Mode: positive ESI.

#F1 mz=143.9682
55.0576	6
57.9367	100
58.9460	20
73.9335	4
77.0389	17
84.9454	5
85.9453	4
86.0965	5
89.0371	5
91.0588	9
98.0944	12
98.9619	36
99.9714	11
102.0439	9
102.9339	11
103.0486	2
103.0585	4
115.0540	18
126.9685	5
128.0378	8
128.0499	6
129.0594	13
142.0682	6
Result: No confident formula. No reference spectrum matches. Retention time: 2360 s.

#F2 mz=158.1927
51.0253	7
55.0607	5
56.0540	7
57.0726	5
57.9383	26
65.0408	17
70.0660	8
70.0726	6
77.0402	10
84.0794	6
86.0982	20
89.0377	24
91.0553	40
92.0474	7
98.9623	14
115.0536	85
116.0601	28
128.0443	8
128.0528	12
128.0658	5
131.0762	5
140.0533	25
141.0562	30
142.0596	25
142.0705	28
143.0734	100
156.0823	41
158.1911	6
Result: No confident formula. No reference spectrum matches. Retention time: 2350 s.

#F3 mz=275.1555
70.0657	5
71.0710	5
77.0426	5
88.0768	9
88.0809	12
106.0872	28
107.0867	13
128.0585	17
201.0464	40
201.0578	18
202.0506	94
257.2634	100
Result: Fragments with one fitting formula: 107.0867 C8H11+, 106.0872 C4H12NO2+, 88.0768 C4H10NO+, 70.0657 C4H8N+. No confident formula. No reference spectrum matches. Retention time: 2357 s.

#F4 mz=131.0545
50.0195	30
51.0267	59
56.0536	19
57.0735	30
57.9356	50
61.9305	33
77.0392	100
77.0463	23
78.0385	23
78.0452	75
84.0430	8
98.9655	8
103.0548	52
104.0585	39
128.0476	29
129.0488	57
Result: No confident formula. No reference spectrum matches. Retention time: 2341 s.

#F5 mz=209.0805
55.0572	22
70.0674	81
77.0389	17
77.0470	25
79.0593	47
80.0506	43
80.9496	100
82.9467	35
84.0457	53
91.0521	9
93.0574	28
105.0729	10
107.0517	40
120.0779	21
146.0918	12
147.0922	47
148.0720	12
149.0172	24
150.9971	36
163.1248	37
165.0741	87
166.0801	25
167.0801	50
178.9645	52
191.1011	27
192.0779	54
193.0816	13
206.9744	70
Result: Precursor loses C5H8O4 to 77.0389. Fragments with one fitting formula: 146.0918 C5H12N3O2+, 80.0506 C5H6N+, 77.0389 C6H5+. No confident formula. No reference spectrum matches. Retention time: 2340 s.

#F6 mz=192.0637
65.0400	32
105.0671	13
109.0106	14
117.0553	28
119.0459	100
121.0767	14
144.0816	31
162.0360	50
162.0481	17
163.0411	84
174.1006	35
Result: Fragments with one fitting formula: 117.0553 C5H9O3+. No confident formula. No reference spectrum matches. Retention time: 2337 s.

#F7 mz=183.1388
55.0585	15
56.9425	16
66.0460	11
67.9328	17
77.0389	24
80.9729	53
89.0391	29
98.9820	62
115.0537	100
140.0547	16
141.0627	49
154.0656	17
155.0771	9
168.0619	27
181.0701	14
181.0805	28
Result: No confident formula. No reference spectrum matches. Retention time: 2347 s.

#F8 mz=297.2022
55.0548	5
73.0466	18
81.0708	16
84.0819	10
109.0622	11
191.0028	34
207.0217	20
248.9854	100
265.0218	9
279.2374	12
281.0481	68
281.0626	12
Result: Fragments with one fitting formula: 84.0819 C5H10N+, 81.0708 C6H9+, 55.0548 C4H7+. No confident formula. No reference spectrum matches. Retention time: 2363 s.

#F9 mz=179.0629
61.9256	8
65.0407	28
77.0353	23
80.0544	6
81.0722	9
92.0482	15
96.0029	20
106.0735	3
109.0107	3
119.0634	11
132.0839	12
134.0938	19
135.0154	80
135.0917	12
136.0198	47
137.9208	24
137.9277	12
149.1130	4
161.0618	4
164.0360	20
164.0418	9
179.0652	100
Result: Best ion formula, uncertain: C9H11N2S+. This spectrum alone may not be enough to confirm it. Much of the strong signal is not assigned to this ion. Retention time: 2343 s.

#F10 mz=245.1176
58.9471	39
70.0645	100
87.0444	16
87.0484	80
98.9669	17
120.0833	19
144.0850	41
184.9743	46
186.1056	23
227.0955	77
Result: Fragments with one fitting formula: 87.0444 C4H7O2+, 70.0645 C4H8N+. No confident formula. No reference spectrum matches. Retention time: 2342 s.

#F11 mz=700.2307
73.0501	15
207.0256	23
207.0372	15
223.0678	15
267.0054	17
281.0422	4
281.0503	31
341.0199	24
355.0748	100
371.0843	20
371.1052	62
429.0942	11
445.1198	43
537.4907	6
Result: Reads as siloxane background ion. (p = 0.95). Retention time: 2345 s.

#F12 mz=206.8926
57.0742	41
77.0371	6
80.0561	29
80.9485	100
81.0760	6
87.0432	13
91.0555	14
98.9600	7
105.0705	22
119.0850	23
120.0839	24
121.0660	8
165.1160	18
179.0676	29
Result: No confident formula. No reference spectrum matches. Retention time: 2350 s.

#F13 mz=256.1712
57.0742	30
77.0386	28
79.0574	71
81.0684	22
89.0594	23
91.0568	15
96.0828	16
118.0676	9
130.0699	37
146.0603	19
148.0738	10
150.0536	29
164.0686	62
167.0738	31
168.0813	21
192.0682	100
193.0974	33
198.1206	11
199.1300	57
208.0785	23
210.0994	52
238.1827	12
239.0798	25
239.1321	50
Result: Fragments with one fitting formula: 77.0386 C6H5+. No confident formula. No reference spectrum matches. Retention time: 2356 s.

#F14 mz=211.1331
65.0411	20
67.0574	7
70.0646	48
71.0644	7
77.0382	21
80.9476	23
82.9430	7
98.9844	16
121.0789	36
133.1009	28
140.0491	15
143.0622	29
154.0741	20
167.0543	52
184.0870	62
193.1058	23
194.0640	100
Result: Fragments with one fitting formula: 133.1009 C10H13+, 77.0382 C6H5+. No confident formula. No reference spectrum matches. Retention time: 2341 s.

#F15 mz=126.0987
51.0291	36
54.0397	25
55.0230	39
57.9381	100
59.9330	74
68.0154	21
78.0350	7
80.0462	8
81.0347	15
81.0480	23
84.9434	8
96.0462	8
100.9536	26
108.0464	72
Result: No confident formula. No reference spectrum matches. Retention time: 2354 s.

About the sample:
Source given for the study: vinegar
Mass spectrometer: Agilent 5977B,  TripleTOF5600
Material: commercial vinegar
Title: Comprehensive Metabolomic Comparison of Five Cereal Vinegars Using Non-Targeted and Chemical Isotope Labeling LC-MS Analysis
